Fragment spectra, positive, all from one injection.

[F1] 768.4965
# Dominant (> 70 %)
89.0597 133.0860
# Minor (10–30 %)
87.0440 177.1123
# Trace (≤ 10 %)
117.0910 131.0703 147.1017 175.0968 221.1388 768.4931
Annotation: C34H74NO17+; most likely C34H70O17 as [M+NH4]+. No structure assigned. Likely class: Organooxygen compounds. RT 5.3 min.
Chance of each structure for C34H70O17 [M+NH4]+: CCC(CO)(COCCOCCOCCOCCOCCOCCOCCO)COCCOCCOCCOCCOCCOCCOCCO (in silico): 7%; CCC(COCCOCCOCCOCCO)(COCCOCCOCCOCCOCCO)COCCOCCOCCOCCOCCO (in silico): 4%; other: 89%
Assigned peaks: 87.0440 = C4H7O2+; 89.0597 = C4H9O2+; 131.0703 = C6H11O3+; 175.0968 = C8H15O4+; 177.1123 = C8H17O4+; 221.1388 = C10H21O5+; 768.4931 = C34H74NO17+ (precursor)

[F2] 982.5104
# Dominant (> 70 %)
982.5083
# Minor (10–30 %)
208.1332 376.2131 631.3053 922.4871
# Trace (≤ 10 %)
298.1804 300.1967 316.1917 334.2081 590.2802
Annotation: Mass differences fit C2H4O2 to 922.4871. RT 5.3 min.

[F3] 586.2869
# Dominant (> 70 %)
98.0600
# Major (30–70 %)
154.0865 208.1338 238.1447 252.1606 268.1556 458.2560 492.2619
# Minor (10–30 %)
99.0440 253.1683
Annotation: Best ion formula, uncertain: C28H44NO12+. RT 5.4 min.
Assigned peaks: 98.0600 = C5H8NO+; 99.0440 = C5H7O2+; 154.0865 = C8H12NO2+; 208.1338 = C12H18NO2+; 238.1447 = C13H20NO3+; 252.1606 = C14H22NO3+; 253.1683 = C14H23NO3+•; 268.1556 = C14H22NO4+; 458.2560 = C26H36NO6+

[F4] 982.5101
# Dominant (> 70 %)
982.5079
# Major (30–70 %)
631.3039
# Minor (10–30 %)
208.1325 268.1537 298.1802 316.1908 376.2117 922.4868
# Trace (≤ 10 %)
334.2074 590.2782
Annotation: Mass differences fit C2H4O2 to 922.4868. RT 5.2 min.

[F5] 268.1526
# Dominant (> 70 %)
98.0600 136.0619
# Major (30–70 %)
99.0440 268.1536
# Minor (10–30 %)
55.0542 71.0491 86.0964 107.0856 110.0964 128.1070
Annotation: C12H23NNaO4+; most likely C12H23NO4 as [M+Na]+. No structure assigned. Likely class: Carboxylic acids and derivatives. This ion alone may not settle the call. RT 5.2 min.
Assigned peaks: 55.0542 = C4H7+; 71.0491 = C4H7O+; 86.0964 = C5H12N+; 98.0600 = C5H8NO+; 99.0440 = C5H7O2+; 107.0856 = C8H11+; 110.0964 = C7H12N+; 128.1070 = C7H14NO+; 268.1536 = C12H23NNaO4+ (precursor)

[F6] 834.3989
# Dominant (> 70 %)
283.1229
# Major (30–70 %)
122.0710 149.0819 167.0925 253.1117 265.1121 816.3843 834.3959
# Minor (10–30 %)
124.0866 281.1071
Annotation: Low-mass fragments fit 124.0866 C6H10N3+, 122.0710 C6H8N3+. RT 4.8 min.

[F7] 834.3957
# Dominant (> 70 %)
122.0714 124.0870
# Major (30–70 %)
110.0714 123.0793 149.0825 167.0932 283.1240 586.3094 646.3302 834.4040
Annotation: Low-mass fragments fit 149.0825 C7H9N4+, 124.0870 C6H10N3+, 122.0714 C6H8N3+, 110.0714 C5H8N3+. Often a marker: 110.0714 (histidine immonium); isomers are possible. RT 5.2 min.

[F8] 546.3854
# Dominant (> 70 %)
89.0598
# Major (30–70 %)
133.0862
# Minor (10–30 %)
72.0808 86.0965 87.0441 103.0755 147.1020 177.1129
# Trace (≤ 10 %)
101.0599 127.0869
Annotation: Best ion formula, uncertain: C25H56NO11+. Likely class: Organooxygen compounds. This scan alone may not settle the call. RT 5.0 min.
Assigned peaks: 87.0441 = C4H7O2+; 89.0598 = C4H9O2+; 101.0599 = C5H9O2+; 103.0755 = C5H11O2+; 147.1020 = C7H15O3+; 177.1129 = C8H17O4+

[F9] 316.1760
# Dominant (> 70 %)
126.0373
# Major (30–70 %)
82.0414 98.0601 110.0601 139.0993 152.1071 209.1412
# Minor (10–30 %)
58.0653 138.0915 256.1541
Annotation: Best ion formula, uncertain: C15H26NO6+. RT 5.6 min.
Assigned peaks: 58.0653 = C3H8N+; 98.0601 = C5H8NO+; 110.0601 = C6H8NO+; 138.0915 = C8H12NO+; 152.1071 = C9H14NO+; 209.1412 = C12H19NO2+•; 256.1541 = C13H22NO4+ (loss of C2H4O2)

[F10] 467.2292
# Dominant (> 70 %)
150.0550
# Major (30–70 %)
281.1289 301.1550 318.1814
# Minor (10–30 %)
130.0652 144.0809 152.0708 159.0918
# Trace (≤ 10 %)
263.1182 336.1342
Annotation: Best ion formula, uncertain: C25H31N4O5+. RT 5.4 min.
Assigned peaks: 130.0652 = C9H8N+; 144.0809 = C10H10N+; 150.0550 = C8H8NO2+; 152.0708 = C8H10NO2+; 159.0918 = C10H11N2+; 263.1182 = C17H15N2O+; 281.1289 = C17H17N2O2+; 301.1550 = C17H21N2O3+; 318.1814 = C17H24N3O3+; 336.1342 = C19H18N3O3+

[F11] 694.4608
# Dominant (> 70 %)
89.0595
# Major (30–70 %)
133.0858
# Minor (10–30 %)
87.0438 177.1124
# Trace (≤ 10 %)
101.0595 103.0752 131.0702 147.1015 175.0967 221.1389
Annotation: C31H68NO15+; most likely C31H64O15 as [M+NH4]+. No structure assigned. Likely class: Organooxygen compounds. RT 5.5 min.
Assigned peaks: 87.0438 = C4H7O2+; 89.0595 = C4H9O2+; 101.0595 = C5H9O2+; 103.0752 = C5H11O2+; 131.0702 = C6H11O3+; 147.1015 = C7H15O3+; 177.1124 = C8H17O4+

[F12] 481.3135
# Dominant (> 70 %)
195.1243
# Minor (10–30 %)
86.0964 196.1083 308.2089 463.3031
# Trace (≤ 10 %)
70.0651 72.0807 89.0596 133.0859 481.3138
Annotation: Best ion formula, uncertain: C23H41N6O5+. This ion alone may not settle the call. RT 5.1 min.
Assigned peaks: 86.0964 = C5H12N+; 195.1243 = C9H15N4O+; 196.1083 = C9H14N3O2+; 308.2089 = C15H26N5O2+; 463.3031 = C23H39N6O4+ (loss of H2O); 481.3138 = C23H41N6O5+ (precursor)

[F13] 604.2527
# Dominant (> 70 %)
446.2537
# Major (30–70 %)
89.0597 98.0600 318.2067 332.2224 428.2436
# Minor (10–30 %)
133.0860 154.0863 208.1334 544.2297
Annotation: Best ion formula, uncertain: C27H43NO12P+. RT 5.6 min.
Assigned peaks: 89.0597 = C4H9O2+; 98.0600 = C5H8NO+; 154.0863 = C8H12NO2+; 208.1334 = C12H18NO2+; 318.2067 = C19H28NO3+; 332.2224 = C20H30NO3+; 428.2436 = C25H34NO5+; 446.2537 = C25H36NO6+; 544.2297 = C25H39NO10P+ (loss of C2H4O2)

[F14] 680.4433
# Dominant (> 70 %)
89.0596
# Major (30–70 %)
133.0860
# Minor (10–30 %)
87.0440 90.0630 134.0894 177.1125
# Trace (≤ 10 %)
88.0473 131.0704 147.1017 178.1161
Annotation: [M+NH4]+ of C30H62O15; a weak lead is OCCOCCOCCOCCOCCOCCOCCCCOCCOCCOCCOCCOCCOCCOCCO or something close to it. Likely class: Organooxygen compounds. RT 5.1 min.
Chance of each structure for C30H62O15 [M+NH4]+: CCOCCOCCOCCOCCOCCOCCOCCOCCOCCOCCOCCOCCOCCOCCO: 30%; OCCOCCOCCOCCOCCOCCOCCCCOCCOCCOCCOCCOCCOCCOCCO: 17%; other: 53%
Assigned peaks: 87.0440 = C4H7O2+; 89.0596 = C4H9O2+; 131.0704 = C6H11O3+; 177.1125 = C8H17O4+

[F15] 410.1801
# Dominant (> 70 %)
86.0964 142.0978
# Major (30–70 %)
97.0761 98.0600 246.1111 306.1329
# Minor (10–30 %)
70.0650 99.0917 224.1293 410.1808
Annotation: Low-mass fragments fit 142.0978 C6H12N3O+, 99.0917 C5H11N2+, 98.0600 C5H8NO+, 97.0761 C5H9N2+, 86.0964 C5H12N+, 70.0650 C4H8N+. Often a marker: 86.0964 (leucine or isoleucine immonium), 70.0650 (proline immonium); isomers are possible. RT 5.6 min.

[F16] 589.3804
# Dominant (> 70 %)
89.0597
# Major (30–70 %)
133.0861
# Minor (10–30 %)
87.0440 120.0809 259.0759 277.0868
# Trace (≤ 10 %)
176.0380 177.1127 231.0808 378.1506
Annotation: Tentative formulas, best first: C28H53N4O9+ 0.09. Low-mass fragments fit 120.0809 C8H10N+, 89.0597 C4H9O2+, 87.0440 C4H7O2+. Often a marker: 120.0809 (phenylalanine immonium), 89.0597 (polyethylene glycol unit); isomers are possible. RT 5.3 min.

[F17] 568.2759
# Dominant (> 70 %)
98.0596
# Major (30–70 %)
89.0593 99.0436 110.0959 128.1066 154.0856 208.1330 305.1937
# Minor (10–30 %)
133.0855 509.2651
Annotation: Best ion formula, uncertain: C28H42NO11+. RT 5.5 min.
Assigned peaks: 89.0593 = C4H9O2+; 99.0436 = C5H7O2+; 154.0856 = C8H12NO2+; 208.1330 = C12H18NO2+

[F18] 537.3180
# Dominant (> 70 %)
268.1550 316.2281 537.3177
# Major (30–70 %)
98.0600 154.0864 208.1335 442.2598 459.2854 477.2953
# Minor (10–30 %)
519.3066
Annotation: C28H45N2O8+; most likely C28H44N2O8 as [M+H]+. No structure assigned. RT 5.7 min.
Assigned peaks: 98.0600 = C5H8NO+; 154.0864 = C8H12NO2+; 208.1335 = C12H18NO2+; 268.1550 = C14H22NO4+; 316.2281 = C20H30NO2+; 442.2598 = C26H36NO5+ (loss of C2H9NO3); 459.2854 = C26H39N2O5+ (loss of C2H6O3); 477.2953 = C26H41N2O6+ (loss of C2H4O2); 519.3066 = C28H43N2O7+ (loss of H2O); 537.3177 = C28H45N2O8+ (precursor)

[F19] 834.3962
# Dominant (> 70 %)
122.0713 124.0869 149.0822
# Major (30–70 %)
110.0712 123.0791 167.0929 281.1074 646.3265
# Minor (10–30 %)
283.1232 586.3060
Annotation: Low-mass fragments fit 167.0929 C7H11N4O+, 149.0822 C7H9N4+, 124.0869 C6H10N3+, 122.0713 C6H8N3+, 110.0712 C5H8N3+. Often a marker: 110.0712 (histidine immonium); isomers are possible. RT 5.7 min.

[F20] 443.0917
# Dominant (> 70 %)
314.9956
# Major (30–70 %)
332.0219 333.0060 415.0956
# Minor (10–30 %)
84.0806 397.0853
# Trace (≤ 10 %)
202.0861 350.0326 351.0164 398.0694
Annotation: Tentative formulas, best first: C21H19N2O7S+ 0.56; C15H20N2NaO12+ 0.09. The first would be C21H18N2O7S as [M+H]+. Assuming C21H19N2O7S+: assigned ions: 415.0956 C20H19N2O6S+, 398.0694 C20H16NO6S+, 397.0853 C20H17N2O5S+, 350.0326 C15H12NO7S+, 333.0060 C15H9O7S+, 332.0219 C15H10NO6S+, 202.0861 C12H12NO2+, 84.0806 C5H10N+. Mass differences fit CO to 415.0956, CH2O2 to 397.0853. RT 4.9 min.

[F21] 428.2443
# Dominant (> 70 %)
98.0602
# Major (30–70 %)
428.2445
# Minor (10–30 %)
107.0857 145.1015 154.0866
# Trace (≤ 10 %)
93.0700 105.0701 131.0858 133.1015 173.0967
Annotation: Best ion formula, uncertain: C25H34NO5+. RT 5.7 min.
Assigned peaks: 93.0700 = C7H9+; 98.0602 = C5H8NO+; 105.0701 = C8H9+; 107.0857 = C8H11+; 131.0858 = C10H11+; 145.1015 = C11H13+; 154.0866 = C8H12NO2+; 173.0967 = C12H13O+; 428.2445 = C25H34NO5+ (precursor)

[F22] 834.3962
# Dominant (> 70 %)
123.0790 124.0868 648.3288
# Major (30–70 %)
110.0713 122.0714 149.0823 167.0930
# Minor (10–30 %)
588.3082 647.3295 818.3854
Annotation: Low-mass fragments fit 167.0930 C7H11N4O+, 149.0823 C7H9N4+, 124.0868 C6H10N3+, 122.0714 C6H8N3+, 110.0713 C5H8N3+. Often a marker: 110.0713 (histidine immonium); isomers are possible. RT 5.3 min.

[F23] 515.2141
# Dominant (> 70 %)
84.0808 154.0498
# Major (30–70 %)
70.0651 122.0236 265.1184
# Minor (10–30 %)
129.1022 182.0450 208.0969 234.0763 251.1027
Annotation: Tentative formulas, best first: C25H31N4O8+ 0.09. Low-mass fragments fit 154.0498 C7H8NO3+, 129.1022 C6H13N2O+, 84.0808 C5H10N+, 70.0651 C4H8N+. Often a marker: 84.0808 (lysine or pipecolate immonium), 70.0651 (proline immonium); isomers are possible. RT 5.0 min.

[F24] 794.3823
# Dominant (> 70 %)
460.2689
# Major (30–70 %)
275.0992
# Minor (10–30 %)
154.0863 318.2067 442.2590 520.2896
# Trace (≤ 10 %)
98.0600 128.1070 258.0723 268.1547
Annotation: Low-mass fragments fit 154.0863 C8H12NO2+, 98.0600 C5H8NO+. RT 5.4 min.

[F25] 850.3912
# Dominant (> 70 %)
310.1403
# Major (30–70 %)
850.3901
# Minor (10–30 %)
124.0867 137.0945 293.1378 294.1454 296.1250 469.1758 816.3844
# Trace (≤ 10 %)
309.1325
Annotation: Low-mass fragments fit 124.0867 C6H10N3+. RT 5.2 min.

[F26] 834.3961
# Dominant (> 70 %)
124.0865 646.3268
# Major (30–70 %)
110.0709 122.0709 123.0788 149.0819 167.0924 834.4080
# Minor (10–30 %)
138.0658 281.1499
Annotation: Low-mass fragments fit 138.0658 C6H8N3O+, 124.0865 C6H10N3+, 122.0709 C6H8N3+, 110.0709 C5H8N3+. Often a marker: 110.0709 (histidine immonium); isomers are possible. RT 5.3 min.

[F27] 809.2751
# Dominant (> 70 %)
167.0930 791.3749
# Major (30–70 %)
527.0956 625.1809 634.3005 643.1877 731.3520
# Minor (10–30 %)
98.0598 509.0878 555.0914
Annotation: Low-mass fragments fit 167.0930 C7H11N4O+, 98.0598 C5H8NO+. RT 5.0 min.

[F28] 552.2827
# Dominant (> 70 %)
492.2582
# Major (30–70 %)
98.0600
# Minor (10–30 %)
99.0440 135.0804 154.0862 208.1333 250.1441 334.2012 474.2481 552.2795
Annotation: C28H42NO10+; most likely C28H41NO10 as [M+H]+. No structure assigned. RT 5.1 min.
Assigned peaks: 98.0600 = C5H8NO+; 99.0440 = C5H7O2+; 135.0804 = C9H11O+; 154.0862 = C8H12NO2+; 208.1333 = C12H18NO2+; 250.1441 = C14H20NO3+; 334.2012 = C19H28NO4+; 474.2481 = C26H36NO7+ (loss of C2H6O3); 492.2582 = C26H38NO8+ (loss of C2H4O2); 552.2795 = C28H42NO10+ (precursor)

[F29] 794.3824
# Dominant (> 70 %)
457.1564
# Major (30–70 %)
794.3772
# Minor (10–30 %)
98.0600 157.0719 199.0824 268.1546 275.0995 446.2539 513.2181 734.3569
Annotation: Low-mass fragments fit 98.0600 C5H8NO+. RT 5.0 min.

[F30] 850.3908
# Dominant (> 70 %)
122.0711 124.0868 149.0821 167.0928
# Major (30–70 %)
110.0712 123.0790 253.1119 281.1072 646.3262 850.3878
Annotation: Low-mass fragments fit 167.0928 C7H11N4O+, 149.0821 C7H9N4+, 124.0868 C6H10N3+, 122.0711 C6H8N3+, 110.0712 C5H8N3+. Often a marker: 110.0712 (histidine immonium); isomers are possible. RT 4.9 min.

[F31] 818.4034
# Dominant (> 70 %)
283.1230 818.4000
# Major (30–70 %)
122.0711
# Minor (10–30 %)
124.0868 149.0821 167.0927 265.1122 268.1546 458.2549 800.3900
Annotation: Mass differences fit H2O to 800.3900. Low-mass fragments fit 167.0927 C7H11N4O+, 149.0821 C7H9N4+, 124.0868 C6H10N3+, 122.0711 C6H8N3+. RT 5.2 min.

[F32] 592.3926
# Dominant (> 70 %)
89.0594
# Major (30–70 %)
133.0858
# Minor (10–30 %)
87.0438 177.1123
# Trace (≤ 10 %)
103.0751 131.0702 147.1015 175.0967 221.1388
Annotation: C26H58NO13+; most likely C26H54O13 as [M+NH4]+. No structure assigned. RT 4.8 min.
Chance of each structure for C26H54O13 [M+NH4]+: CCOCCOCCOCCOCCOCCOCCOCCOCCOCCOCCOCCOCCO: 43%; OCCOCCOCCOCCOCCOCCCCOCCOCCOCCOCCOCCOCCO: 5%; other: 52%
Assigned peaks: 87.0438 = C4H7O2+; 89.0594 = C4H9O2+; 131.0702 = C6H11O3+; 177.1123 = C8H17O4+

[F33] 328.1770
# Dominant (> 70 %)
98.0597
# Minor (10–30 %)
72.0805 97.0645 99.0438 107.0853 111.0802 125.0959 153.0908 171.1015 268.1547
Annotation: C16H26NO6+; most likely C16H25NO6 as [M+H]+. No structure assigned. RT 5.6 min.
Chance of each structure for C16H25NO6 [M+H]+: CC(=O)OC(C)C=CC(=O)NC1CC(C)C(CC(=O)O)OC1C (in silico): 13%; other: 87%
Assigned peaks: 72.0805 = C4H10N+; 97.0645 = C6H9O+; 98.0597 = C5H8NO+; 99.0438 = C5H7O2+; 107.0853 = C8H11+; 111.0802 = C7H11O+; 125.0959 = C8H13O+; 153.0908 = C9H13O2+; 171.1015 = C9H15O3+; 268.1547 = C14H22NO4+ (loss of C2H4O2)

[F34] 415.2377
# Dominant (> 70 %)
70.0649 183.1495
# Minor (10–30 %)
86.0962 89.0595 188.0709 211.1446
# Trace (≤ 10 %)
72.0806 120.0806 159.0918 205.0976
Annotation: Low-mass fragments fit 159.0918 C10H11N2+, 120.0806 C8H10N+, 89.0595 C4H9O2+, 86.0962 C5H12N+, 72.0806 C4H10N+, 70.0649 C4H8N+. Often a marker: 70.0649 (proline immonium); isomers are possible. RT 4.8 min.

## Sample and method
Organism: Burkholderia
Mass spectrometer: Orbitrap ID-X
Sample: method: Orbitrap ID-X LC-MS/MS; extract: XAD resin
Dataset: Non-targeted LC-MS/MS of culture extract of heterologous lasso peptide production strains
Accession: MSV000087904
